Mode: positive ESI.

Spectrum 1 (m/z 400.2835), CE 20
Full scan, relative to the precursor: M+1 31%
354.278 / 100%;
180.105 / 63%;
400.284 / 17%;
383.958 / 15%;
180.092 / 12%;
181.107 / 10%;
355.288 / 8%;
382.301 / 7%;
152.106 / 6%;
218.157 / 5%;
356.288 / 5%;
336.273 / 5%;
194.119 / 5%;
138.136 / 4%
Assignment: Best ion formula, uncertain: C25H38NO3+. RT 1.9 min.

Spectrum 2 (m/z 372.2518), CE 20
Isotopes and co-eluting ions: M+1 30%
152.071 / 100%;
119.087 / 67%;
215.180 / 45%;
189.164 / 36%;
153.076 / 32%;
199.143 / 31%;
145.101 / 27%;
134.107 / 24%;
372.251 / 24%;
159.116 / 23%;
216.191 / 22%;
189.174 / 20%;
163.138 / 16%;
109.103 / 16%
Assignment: Best ion formula, uncertain: C23H34NO3+. Much of the strong signal is not assigned to this ion. RT 1.9 min.

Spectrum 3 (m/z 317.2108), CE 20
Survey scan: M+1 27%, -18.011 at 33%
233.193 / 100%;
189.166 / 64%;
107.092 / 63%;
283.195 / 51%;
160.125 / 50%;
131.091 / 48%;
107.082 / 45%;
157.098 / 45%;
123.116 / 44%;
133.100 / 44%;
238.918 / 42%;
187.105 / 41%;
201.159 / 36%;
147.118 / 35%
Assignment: Best ion formula, uncertain: C20H29O3+. A better scan would help confirm this. Much of the strong signal is not assigned to this ion. RT 1.9 min.

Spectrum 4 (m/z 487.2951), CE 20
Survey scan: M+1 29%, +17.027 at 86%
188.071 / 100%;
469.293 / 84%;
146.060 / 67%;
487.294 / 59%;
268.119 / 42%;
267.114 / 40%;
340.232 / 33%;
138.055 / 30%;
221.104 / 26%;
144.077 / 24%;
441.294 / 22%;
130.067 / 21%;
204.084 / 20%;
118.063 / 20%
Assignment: By mass alone: 138.055 C7H8NO2+. No formula scored well. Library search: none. RT 1.9 min.

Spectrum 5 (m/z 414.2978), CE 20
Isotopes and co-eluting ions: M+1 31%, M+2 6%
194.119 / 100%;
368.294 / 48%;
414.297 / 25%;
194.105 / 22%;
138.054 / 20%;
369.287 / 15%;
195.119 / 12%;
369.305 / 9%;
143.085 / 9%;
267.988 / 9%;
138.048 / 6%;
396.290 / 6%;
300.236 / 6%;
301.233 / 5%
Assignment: Precursor loses CH2O2 to 368.294. By mass alone: 143.085 C11H11+. No formula scored well. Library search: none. RT 1.9 min.

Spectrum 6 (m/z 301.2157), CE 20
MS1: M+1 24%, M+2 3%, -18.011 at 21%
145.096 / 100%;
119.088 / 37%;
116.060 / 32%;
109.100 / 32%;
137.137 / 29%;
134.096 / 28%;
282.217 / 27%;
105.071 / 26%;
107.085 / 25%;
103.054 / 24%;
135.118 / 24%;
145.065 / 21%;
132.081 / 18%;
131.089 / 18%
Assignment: By mass alone: 109.100 C8H13+, 107.085 C8H11+, 103.054 C8H7+. No formula scored well. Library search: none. RT 1.9 min.

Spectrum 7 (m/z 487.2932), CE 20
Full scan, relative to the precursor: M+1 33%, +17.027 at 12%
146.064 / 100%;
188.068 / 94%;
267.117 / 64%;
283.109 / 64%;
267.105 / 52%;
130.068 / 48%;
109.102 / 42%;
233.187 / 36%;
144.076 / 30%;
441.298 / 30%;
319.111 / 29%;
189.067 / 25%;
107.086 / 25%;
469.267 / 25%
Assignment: By mass alone: 109.102 C8H13+, 107.086 C8H11+. No formula scored well. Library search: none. RT 1.9 min.

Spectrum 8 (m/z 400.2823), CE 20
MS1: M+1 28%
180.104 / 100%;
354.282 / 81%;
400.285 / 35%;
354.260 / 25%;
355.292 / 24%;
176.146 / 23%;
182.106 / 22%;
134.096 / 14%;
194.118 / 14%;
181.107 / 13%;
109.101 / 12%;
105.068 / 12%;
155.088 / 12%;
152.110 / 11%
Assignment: Best ion formula, uncertain: C25H38NO3+. A better scan would help confirm this. Much of the strong signal is not assigned to this ion. RT 1.9 min.

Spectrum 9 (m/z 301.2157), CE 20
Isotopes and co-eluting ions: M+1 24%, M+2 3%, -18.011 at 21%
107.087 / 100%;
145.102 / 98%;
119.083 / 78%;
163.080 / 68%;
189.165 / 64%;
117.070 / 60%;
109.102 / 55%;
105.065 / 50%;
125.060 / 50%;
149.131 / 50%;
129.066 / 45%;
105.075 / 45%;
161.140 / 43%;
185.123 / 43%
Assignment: Best ion formula, uncertain: C20H29O2+. Much of the strong signal is not assigned to this ion. RT 1.9 min.

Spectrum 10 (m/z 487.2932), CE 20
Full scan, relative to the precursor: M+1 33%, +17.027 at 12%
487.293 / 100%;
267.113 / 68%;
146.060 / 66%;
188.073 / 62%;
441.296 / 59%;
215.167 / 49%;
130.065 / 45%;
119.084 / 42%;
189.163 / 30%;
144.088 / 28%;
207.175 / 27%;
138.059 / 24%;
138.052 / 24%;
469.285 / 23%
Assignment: Precursor loses H2O to 469.285. By mass alone: 130.065 C9H8N+. No formula scored well. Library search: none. RT 1.9 min.

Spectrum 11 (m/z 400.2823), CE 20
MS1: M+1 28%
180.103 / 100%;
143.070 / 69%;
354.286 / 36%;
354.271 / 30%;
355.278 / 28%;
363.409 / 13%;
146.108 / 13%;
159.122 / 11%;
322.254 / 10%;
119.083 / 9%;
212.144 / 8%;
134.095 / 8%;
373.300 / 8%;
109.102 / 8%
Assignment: Best ion formula, uncertain: C25H38NO3+. A better scan would help confirm this. Estimated probability 0.84. RT 1.9 min.
Peak formulas, by exact mass: m/z 109.102 C8H13+; m/z 143.070 C7H11O3+; m/z 180.103 C10H14NO2+; m/z 212.144 C15H18N+; m/z 322.254 C23H32N+ loss of C2H6O3

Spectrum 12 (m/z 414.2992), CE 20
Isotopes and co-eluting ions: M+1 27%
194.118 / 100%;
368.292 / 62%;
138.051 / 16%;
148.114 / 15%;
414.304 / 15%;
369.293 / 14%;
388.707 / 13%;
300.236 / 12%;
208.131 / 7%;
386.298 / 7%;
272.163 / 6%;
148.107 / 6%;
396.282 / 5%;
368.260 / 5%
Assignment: Best ion formula, uncertain: C26H40NO3+. The call may need more than this one scan. RT 1.9 min.

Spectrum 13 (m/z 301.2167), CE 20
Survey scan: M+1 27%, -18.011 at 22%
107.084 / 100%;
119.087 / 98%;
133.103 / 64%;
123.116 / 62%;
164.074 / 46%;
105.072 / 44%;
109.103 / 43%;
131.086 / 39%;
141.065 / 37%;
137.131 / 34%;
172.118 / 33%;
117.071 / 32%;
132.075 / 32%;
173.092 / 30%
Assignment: Best ion formula, uncertain: C20H29O2+. A better scan would help confirm this. Much of the strong signal is not assigned to this ion. RT 1.9 min.

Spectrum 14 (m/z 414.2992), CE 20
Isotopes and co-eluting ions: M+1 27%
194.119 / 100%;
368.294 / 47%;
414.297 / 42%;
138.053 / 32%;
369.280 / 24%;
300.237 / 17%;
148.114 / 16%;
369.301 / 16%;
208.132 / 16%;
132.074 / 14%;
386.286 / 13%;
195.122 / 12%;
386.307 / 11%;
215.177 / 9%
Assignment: Best ion formula, uncertain: C26H40NO3+. The call may need more than this one scan. RT 1.9 min.

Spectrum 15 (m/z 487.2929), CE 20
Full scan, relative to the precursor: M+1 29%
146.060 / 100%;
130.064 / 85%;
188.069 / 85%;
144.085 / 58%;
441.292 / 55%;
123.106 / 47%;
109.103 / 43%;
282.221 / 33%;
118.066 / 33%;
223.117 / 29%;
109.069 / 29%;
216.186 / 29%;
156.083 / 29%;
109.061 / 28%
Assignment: By mass alone: 118.066 C8H8N+. No formula scored well. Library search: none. RT 1.9 min.

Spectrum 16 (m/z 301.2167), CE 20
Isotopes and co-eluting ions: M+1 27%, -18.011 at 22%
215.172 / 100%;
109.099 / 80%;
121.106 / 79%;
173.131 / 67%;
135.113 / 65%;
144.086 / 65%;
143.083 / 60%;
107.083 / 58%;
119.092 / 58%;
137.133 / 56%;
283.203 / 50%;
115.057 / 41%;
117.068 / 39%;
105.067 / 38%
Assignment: Best ion formula, uncertain: C20H29O2+. A better scan would help confirm this. Much of the strong signal is not assigned to this ion. RT 1.9 min.

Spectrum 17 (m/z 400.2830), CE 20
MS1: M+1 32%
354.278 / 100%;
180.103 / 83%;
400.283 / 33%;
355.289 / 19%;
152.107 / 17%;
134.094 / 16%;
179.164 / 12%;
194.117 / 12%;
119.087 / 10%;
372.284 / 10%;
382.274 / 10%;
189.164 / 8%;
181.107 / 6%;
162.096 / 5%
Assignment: Best ion formula, uncertain: C25H38NO3+. A better scan would help confirm this. Estimated probability 0.78. RT 1.9 min.
Peak formulas, by exact mass: m/z 152.107 C9H14NO+; m/z 189.164 C14H21+; m/z 194.117 C11H16NO2+; m/z 354.278 C24H36NO+ loss of CH2O2; m/z 382.274 C25H36NO2+ loss of H2O; m/z 400.283 C25H38NO3+ (precursor)

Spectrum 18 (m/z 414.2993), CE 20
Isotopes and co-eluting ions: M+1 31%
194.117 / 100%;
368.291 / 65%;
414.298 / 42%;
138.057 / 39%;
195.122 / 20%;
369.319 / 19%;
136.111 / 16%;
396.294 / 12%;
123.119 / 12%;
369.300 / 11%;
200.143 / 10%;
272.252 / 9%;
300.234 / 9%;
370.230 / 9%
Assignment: Best ion formula, uncertain: C26H40NO3+. The call may need more than this one scan. RT 1.9 min.

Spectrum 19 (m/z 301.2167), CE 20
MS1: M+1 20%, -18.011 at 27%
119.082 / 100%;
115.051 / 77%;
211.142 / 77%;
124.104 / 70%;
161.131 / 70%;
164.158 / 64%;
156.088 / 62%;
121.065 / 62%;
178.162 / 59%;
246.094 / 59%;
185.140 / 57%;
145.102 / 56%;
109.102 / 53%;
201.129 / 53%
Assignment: Best ion formula, uncertain: C20H29O2+. A better scan would help confirm this. Much of the strong signal is not assigned to this ion. RT 1.9 min.

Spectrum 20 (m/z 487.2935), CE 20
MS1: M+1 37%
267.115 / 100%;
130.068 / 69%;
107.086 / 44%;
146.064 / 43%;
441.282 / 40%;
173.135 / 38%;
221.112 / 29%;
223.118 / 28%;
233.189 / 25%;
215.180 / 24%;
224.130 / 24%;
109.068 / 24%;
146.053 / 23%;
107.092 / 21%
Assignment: Best ion formula, uncertain: C29H44O4P+. A better scan would help confirm this. Much of the strong signal is not assigned to this ion. RT 1.9 min.

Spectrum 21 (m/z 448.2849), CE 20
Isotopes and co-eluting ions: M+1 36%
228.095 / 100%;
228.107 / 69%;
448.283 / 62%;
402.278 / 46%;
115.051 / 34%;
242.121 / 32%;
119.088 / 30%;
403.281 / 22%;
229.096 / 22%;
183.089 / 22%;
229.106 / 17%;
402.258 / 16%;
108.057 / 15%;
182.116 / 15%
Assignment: No formula scored well. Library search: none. RT 1.9 min.

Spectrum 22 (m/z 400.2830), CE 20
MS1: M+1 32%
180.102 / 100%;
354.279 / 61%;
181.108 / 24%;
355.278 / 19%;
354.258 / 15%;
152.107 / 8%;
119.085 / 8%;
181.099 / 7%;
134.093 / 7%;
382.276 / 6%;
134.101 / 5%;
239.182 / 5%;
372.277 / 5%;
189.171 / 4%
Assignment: Best ion formula, uncertain: C25H38NO3+. Estimated probability 0.83. RT 1.9 min.
Peak formulas, by exact mass: m/z 119.085 C9H11+; m/z 152.107 C9H14NO+; m/z 180.102 C10H14NO2+; m/z 354.279 C24H36NO+ loss of CH2O2; m/z 382.276 C25H36NO2+ loss of H2O

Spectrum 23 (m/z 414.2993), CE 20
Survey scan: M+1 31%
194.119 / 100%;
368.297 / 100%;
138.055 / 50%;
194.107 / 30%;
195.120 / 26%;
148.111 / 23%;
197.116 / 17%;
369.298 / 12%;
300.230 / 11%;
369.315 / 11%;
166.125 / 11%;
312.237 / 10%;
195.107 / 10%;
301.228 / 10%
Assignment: Best ion formula, uncertain: C26H40NO3+. The call may need more than this one scan. RT 1.9 min.

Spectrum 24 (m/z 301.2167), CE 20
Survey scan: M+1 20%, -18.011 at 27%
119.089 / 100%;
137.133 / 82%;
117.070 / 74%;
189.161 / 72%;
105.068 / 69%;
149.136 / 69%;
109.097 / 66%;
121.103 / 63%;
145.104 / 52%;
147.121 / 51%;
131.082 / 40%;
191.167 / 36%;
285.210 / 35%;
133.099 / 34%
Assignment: Best ion formula, uncertain: C20H29O2+. A better scan would help confirm this. Much of the strong signal is not assigned to this ion. RT 1.9 min.

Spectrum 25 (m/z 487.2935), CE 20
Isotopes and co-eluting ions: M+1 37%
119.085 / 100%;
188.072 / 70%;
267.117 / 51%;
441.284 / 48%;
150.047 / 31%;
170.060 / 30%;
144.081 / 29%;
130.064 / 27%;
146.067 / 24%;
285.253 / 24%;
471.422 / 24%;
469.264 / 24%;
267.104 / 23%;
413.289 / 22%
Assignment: By mass alone: 144.081 C10H10N+, 130.064 C9H8N+, 119.085 C9H11+. No formula scored well. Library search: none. RT 1.9 min.

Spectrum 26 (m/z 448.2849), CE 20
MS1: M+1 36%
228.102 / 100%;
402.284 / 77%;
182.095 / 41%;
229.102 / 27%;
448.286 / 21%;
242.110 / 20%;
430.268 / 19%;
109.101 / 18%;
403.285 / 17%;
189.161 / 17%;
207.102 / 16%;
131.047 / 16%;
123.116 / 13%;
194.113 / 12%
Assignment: By mass alone: 109.101 C8H13+. No formula scored well. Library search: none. RT 1.9 min.

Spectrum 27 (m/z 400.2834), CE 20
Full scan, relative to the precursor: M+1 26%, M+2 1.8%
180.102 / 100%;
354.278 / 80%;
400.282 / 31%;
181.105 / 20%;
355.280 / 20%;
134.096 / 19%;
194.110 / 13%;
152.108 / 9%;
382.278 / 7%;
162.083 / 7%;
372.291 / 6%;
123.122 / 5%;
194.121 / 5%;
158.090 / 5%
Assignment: Best ion formula, uncertain: C25H38NO3+. A better scan would help confirm this. Estimated probability 0.84. RT 2.0 min.
Peak formulas, by exact mass: m/z 134.096 C9H12N+; m/z 180.102 C10H14NO2+; m/z 354.278 C24H36NO+ loss of CH2O2; m/z 372.291 C24H38NO2+ loss of CO; m/z 400.282 C25H38NO3+ (precursor)

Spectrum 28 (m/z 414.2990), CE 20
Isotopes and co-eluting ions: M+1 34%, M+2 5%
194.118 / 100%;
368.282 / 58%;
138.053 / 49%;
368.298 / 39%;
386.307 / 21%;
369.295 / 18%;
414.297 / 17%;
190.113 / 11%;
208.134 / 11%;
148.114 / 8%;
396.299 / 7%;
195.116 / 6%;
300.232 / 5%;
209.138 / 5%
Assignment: Best ion formula, uncertain: C26H40NO3+. The call may need more than this one scan. RT 2.0 min.

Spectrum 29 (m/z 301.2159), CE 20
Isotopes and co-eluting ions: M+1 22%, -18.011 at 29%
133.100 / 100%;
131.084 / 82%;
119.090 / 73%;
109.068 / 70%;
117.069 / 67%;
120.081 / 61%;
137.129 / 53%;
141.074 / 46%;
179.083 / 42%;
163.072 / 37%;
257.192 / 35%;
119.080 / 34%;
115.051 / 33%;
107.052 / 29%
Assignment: No formula scored well. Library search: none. RT 2.0 min.

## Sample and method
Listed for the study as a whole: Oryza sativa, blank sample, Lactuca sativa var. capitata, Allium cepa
Mass spectrometer: Waters Xevo G2 Q-Tof
Sample: tissue: spike inflorescence; organism: Zingiber mioga
Title: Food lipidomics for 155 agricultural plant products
